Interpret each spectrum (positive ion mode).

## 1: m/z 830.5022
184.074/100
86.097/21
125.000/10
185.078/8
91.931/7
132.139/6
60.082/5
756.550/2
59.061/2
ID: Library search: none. Formula: undetermined. Low-mass fragments fit 132.139 C7H18NO+, 86.097 C5H12N+, 60.082 C3H10N+. Elutes at 9.8 min.

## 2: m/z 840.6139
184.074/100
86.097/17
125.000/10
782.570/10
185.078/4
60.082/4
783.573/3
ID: Best ion formula, uncertain: C47H87NO9P+. (p = 0.50). Elutes at 11.6 min.
Fragment ions: 86.097 C5H12N+ | 125.000 C2H6O4P+ | 782.570 C44H81NO8P+ loss of C3H6O

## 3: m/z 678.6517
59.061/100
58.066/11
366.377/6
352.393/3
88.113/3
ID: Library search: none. Formula: undetermined. Low-mass fragments fit 59.061 C2H7N2+, 58.066 C3H8N+. Elutes at 14.3 min.

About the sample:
Source: Homo sapiens
Instrument: Q-Exactive
Preparation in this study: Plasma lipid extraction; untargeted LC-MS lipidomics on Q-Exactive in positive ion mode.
Run details: material: plasma; clinical group: early-stage lung cancer; method: positive mode LC-MS, Q-Exactive
Dataset: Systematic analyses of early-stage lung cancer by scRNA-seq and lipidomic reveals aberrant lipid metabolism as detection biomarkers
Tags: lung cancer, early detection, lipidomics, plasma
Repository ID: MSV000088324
